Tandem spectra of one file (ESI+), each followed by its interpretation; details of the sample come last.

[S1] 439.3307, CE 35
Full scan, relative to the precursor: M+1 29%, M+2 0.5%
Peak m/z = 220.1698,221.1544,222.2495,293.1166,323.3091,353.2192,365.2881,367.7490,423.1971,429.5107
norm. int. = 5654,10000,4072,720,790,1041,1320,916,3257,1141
assignment = C14H22NO+,C14H21O2+,-,-,-,-,-,-,-,-
Assignment: C28H43N2O2+; most likely C14H21NO as [2M+H]+. No structure assigned. This ion alone may not settle the call. (p = 0.74). Retention time: 76.6 min.

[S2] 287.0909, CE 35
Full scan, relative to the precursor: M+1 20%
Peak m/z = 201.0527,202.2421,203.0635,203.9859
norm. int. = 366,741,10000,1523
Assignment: Ion formula C16H15O5+; adduct and structure open. A better scan would help confirm this. Some main peaks are unassigned, so the spectrum may be mixed. Retention time: 76.6 min.

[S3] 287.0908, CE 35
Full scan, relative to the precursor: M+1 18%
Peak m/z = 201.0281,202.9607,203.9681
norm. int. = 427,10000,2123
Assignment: Ion formula C16H15O5+; adduct and structure open. A better scan would help confirm this. Some main peaks are unassigned, so the spectrum may be mixed. Retention time: 76.6 min.

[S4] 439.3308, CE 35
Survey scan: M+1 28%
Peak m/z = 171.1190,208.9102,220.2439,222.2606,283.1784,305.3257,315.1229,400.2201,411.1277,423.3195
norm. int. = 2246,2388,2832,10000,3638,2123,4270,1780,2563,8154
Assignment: Ion formula probably C28H43N2O2+. This ion alone may not settle the call. Some main peaks are unassigned, so the spectrum may be mixed. Retention time: 76.7 min.

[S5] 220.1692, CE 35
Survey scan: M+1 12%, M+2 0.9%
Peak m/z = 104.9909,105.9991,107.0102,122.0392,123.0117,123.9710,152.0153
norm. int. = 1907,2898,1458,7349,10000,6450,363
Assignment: Ion formula C14H22NO+; adduct and structure open. A better scan would help confirm this. Some main peaks are unassigned, so the spectrum may be mixed. Retention time: 76.7 min.

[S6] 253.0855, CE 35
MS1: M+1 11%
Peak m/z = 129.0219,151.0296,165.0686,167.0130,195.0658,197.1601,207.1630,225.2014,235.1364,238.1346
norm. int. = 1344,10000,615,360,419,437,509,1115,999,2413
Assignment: Ion formula probably C16H13O3+. A better scan would help confirm this. Some main peaks are unassigned, so the spectrum may be mixed. Retention time: 76.8 min.

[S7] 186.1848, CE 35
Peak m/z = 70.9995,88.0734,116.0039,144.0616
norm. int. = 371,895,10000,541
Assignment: Ion formula C11H24NO+; adduct and structure open. A better scan would help confirm this. Some main peaks are unassigned, so the spectrum may be mixed. Retention time: 76.8 min.

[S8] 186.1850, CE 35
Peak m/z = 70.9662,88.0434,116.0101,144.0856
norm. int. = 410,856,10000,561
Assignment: Ion formula C11H24NO+; adduct and structure open. A better scan would help confirm this. Some main peaks are unassigned, so the spectrum may be mixed. Retention time: 76.9 min.

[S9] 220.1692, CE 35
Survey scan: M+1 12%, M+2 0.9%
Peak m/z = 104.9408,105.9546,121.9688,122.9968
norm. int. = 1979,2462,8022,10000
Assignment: Ion formula C14H22NO+; adduct and structure open. A better scan would help confirm this. Some main peaks are unassigned, so the spectrum may be mixed. Retention time: 76.9 min.

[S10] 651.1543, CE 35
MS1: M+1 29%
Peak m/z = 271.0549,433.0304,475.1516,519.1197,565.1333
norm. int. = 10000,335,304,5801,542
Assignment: Ion formula probably C29H31O17+. (p = 0.65). Retention time: 76.9 min.
Possible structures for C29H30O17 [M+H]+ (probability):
- Malonylapiin, O=C(O)CC(=O)OCC1OC(Oc2cc(O)c3c(=O)cc(-c4ccc(O)cc4)oc3c2)C(OC2OCC(O)(CO)C2O)C(O)C1O: 0.21
- not listed: 0.79

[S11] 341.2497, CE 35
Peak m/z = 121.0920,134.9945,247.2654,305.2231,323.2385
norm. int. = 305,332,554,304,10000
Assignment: Ion formula probably C20H37O2S+. A better scan would help confirm this. Retention time: 76.9 min.

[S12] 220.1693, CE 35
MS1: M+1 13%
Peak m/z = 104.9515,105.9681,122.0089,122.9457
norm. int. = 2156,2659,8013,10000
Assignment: Ion formula C14H22NO+; adduct and structure open. A better scan would help confirm this. Some main peaks are unassigned, so the spectrum may be mixed. Retention time: 76.9 min.

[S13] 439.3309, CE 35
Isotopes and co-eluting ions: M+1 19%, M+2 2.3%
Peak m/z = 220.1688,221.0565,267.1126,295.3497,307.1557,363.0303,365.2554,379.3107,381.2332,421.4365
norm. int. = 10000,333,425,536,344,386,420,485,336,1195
assignment = C14H22NO+,-,-,-,-,-,-,C26H39N2+,-,-
Assignment: Ion formula probably C28H43N2O2+. This ion alone may not settle the call. (p = 0.66). Retention time: 76.9 min.

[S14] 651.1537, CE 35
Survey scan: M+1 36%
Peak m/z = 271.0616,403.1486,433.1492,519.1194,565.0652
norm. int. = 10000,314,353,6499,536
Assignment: Ion formula C29H31O17+; adduct and structure open. A better scan would help confirm this. Retention time: 76.9 min.

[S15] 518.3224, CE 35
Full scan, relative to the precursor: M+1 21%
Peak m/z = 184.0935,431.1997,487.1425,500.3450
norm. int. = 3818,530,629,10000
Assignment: Ion formula C26H49NO7P+; adduct and structure open. A better scan would help confirm this. Some main peaks are unassigned, so the spectrum may be mixed. Retention time: 77.0 min.

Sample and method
Listed for the study as a whole: Petroselinum crispum, blank sample
Mass spectrometer: LTQ-FT (Thermo Fisher Scientific)
Run details: tissue: shoot; organism: Petroselinum crispum; cultivar: Paramount
Project: LC-MS analysis of parsley
